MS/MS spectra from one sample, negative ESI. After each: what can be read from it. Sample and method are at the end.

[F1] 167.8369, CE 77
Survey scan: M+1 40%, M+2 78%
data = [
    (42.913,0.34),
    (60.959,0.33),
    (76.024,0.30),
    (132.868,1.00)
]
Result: Reads as inorganic or metal-containing ion. Confidence 0.65. It comes off at 8.0 min.

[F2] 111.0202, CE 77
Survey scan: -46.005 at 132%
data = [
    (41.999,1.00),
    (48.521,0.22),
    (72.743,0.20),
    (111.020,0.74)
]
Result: Composition C4H3N2O2-; not identified further. A better scan would help confirm this. Confidence 0.98. It comes off at 8.0 min.
Peaks: 41.999 CNO-; 111.020 precursor

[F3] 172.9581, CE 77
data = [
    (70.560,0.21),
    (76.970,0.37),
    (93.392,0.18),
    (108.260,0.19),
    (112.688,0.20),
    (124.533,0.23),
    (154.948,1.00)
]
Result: Ion formula probably C2H5O5S2-. A better scan would help confirm this. Confidence 0.87. The spectrum may be mixed. It comes off at 8.5 min.
Peaks: 76.970 CHO2S-; 154.948 C2H3O4S2-

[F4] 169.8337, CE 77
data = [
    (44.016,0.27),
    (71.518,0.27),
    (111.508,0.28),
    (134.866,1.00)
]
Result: Reads as inorganic or metal-containing ion. A better scan would help confirm this. Confidence 0.78. The spectrum may be mixed. It comes off at 8.8 min.

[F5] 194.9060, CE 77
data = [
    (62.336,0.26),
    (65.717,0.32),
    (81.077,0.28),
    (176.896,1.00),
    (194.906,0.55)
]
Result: Reads as inorganic or metal-containing ion. A better scan would help confirm this. Confidence 0.78. It comes off at 8.8 min.

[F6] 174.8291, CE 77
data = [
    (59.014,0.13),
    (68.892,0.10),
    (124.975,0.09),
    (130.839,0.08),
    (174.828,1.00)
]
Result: Reads as inorganic or metal-containing ion. Confidence 0.65. It comes off at 8.9 min.

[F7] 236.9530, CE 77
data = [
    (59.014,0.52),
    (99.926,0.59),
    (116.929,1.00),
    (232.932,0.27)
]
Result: Reads as inorganic or metal-containing ion. Confidence 0.65. It comes off at 9.1 min.

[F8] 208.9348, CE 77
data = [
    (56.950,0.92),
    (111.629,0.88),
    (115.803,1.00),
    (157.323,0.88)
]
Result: Ion formula probably C2H6ClO5S2-. This ion alone may not settle the call. Much of the strong signal is not assigned to this ion. It comes off at 9.1 min.

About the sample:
Instrument: Thermo Orbitrap Exploris 240
Run details: run type: blank; material: Bacterial cells
Study: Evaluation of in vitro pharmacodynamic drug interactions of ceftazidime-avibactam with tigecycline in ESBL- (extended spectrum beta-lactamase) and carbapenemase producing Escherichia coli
